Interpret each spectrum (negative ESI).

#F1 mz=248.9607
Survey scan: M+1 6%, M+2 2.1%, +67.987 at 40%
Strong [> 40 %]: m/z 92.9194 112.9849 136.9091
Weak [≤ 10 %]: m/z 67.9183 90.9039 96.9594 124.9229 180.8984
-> Likely inorganic or metal-containing ion. A better scan would help confirm this. (p = 0.78). tR 8.5 min. Collision energy 35.

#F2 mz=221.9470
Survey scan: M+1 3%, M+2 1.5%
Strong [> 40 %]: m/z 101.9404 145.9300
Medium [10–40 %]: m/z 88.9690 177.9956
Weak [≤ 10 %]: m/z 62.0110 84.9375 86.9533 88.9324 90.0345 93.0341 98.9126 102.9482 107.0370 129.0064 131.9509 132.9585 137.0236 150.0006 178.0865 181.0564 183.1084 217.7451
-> Likely inorganic or metal-containing ion. (p = 0.80). tR 8.5 min. Collision energy 35.

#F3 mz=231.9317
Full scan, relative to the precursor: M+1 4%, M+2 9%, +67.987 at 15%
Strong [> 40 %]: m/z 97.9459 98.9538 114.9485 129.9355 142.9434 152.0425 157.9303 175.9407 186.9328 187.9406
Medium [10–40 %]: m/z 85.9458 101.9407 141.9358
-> Likely inorganic or metal-containing ion. (p = 0.80). tR 8.6 min. Collision energy 35.

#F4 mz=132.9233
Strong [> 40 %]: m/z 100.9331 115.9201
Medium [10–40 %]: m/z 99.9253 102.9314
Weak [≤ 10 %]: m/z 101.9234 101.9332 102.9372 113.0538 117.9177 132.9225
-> Likely inorganic or metal-containing ion. (p = 0.80). tR 8.6 min. Collision energy 35.

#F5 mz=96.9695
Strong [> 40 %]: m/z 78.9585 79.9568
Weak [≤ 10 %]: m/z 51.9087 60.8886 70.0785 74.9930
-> Ion formula probably CH2ClO3-. A better scan would help confirm this. (p = 0.82) The spectrum may be mixed. tR 8.5 min. Collision energy 35.
Chance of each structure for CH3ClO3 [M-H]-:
- 0.26 chloromethanetriol, OC(O)(O)Cl
- 0.74 not listed
Annotated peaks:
- m/z 78.9585 CClO2-

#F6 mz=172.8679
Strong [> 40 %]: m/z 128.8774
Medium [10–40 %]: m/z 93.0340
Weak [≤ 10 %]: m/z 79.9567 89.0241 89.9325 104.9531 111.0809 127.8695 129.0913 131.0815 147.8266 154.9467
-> Likely inorganic or metal-containing ion. (p = 0.80) The spectrum may be mixed. tR 8.5 min. Collision energy 35.

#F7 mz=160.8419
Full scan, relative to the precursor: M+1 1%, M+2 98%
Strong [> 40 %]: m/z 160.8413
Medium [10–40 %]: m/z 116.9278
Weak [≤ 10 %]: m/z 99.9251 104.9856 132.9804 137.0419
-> Likely inorganic or metal-containing ion. A better scan would help confirm this. (p = 0.78). tR 8.6 min. Collision energy 35.

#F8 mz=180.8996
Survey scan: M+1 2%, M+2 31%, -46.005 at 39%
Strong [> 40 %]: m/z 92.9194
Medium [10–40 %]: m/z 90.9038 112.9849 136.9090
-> Likely inorganic or metal-containing ion. (p = 0.80). tR 8.6 min. Collision energy 35.

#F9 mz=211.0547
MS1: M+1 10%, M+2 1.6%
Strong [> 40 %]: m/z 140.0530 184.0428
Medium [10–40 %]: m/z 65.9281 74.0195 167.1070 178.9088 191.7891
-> Ion formula probably C9H11N2O2S-. A better scan would help confirm this. (p = 0.88). tR 8.6 min. Collision energy 35.
Annotated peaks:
- m/z 184.0428 C8H10NO2S-
- m/z 140.0530 C7H10NS-

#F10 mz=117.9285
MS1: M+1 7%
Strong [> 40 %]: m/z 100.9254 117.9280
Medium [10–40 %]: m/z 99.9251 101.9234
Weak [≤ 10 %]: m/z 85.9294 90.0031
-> Likely inorganic or metal-containing ion. A better scan would help confirm this. (p = 0.78). tR 8.5 min. Collision energy 35.

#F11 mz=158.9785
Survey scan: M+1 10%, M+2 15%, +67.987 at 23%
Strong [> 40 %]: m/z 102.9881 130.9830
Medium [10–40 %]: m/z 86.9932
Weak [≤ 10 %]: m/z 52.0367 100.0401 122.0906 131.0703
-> Reads as magnesium adduct ion (MgC3H3O6-). (p = 0.86). tR 8.5 min. Collision energy 35.

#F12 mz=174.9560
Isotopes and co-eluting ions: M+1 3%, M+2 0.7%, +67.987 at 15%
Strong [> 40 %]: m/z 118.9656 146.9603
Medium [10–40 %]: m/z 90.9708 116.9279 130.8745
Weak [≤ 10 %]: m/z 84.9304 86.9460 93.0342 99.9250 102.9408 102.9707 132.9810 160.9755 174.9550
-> Reads as calcium adduct ion (CaC3H3O6-). (p = 0.89). tR 8.6 min. Collision energy 35.

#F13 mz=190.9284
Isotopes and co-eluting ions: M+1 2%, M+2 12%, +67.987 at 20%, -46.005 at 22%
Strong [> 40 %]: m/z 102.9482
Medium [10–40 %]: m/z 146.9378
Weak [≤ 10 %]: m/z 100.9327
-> Likely inorganic or metal-containing ion. (p = 0.80). tR 8.6 min. Collision energy 35.

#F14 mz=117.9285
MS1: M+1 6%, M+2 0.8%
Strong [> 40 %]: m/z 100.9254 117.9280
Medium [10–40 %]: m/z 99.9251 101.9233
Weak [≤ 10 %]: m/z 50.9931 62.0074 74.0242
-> Likely inorganic or metal-containing ion. A better scan would help confirm this. (p = 0.78). tR 8.6 min. Collision energy 35.

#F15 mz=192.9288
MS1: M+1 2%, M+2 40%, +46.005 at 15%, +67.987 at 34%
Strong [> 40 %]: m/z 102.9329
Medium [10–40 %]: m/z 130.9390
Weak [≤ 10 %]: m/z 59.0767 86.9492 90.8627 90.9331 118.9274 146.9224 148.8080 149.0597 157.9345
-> Likely inorganic or metal-containing ion. (p = 0.80). tR 8.6 min. Collision energy 35.

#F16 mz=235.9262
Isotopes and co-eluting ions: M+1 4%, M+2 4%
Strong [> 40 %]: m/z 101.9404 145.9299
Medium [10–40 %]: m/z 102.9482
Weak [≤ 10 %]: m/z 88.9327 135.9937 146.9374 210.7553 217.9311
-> Likely inorganic or metal-containing ion. (p = 0.80). tR 8.6 min. Collision energy 35.

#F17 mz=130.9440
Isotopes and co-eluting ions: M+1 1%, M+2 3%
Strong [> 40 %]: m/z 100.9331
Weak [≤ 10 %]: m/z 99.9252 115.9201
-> Likely inorganic or metal-containing ion. (p = 0.80). tR 8.6 min. Collision energy 35.

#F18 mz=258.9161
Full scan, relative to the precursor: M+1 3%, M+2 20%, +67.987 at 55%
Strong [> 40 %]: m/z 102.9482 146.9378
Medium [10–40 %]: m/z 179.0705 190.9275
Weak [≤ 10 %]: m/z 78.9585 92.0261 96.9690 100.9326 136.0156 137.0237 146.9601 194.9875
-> Likely inorganic or metal-containing ion. (p = 0.80). tR 8.6 min. Collision energy 35.

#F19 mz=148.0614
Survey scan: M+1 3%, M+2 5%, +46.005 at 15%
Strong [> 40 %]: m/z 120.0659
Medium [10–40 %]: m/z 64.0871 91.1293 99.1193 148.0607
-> Ion formula probably C5H10NO4-. (p = 0.52). tR 8.5 min. Collision energy 35.
Annotated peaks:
- m/z 148.0607 C5H10NO4- precursor
- m/z 120.0659 C4H10NO3-

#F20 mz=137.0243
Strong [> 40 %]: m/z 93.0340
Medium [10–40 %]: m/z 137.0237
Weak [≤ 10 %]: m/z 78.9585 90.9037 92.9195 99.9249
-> Ion C7H5O3-, likely [M-H]- of C7H6O3; structure open. A better scan would help confirm this. (p = 0.91) The spectrum may be mixed. tR 8.5 min. Collision energy 35.
Chance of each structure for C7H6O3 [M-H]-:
- 0.37 Salicylic acid, O=C(O)c1ccccc1O
- 0.08 4-Hydroxybenzoic acid, O=C(O)c1ccc(O)cc1
- 0.03 3-(furan-3-yl)prop-2-enoic acid, O=C(O)C=Cc1ccoc1
- 0.52 not listed
Annotated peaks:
- m/z 137.0237 C7H5O3- precursor
- m/z 93.0340 C6H5O-

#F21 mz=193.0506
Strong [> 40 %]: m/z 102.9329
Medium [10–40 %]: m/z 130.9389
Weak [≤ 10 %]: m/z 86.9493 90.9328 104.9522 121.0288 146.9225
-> Ion formula probably C10H9O4-. Much of the strong signal is not assigned to this ion. The spectrum may be mixed. tR 8.6 min. Collision energy 35.

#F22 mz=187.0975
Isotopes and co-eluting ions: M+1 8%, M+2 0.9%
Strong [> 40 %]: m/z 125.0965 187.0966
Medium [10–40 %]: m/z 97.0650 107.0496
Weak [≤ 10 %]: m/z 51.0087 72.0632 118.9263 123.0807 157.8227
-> [M-H]- of C9H16O4, probably Azelaic acid, O=C(O)CCCCCCCC(=O)O. Likely class: Fatty Acyls. (p = 0.89). tR 8.6 min. Collision energy 35.
Chance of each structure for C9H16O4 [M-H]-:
- 0.89 Azelaic acid, O=C(O)CCCCCCCC(=O)O
- 0.11 not listed
Annotated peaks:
- m/z 187.0966 C9H15O4- precursor
- m/z 125.0965 C8H13O-
- m/z 123.0807 C8H11O-
- m/z 107.0496 C7H7O-
- m/z 97.0650 C6H9O-

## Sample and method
Organism or sample type: Homo sapiens
Instrument: Thermo Fusion Tribrid Orbitrap
Clinical group: ulcerative colitis
Material: colon biopsy
Treatment: before FMT-AID
This injection: chromatography: Reversed phase; ACQUITY UPLC CSH C18 (100 x 1 mm, 1.7 um); factor: Pre-FMT; sample source: Biopsy
Data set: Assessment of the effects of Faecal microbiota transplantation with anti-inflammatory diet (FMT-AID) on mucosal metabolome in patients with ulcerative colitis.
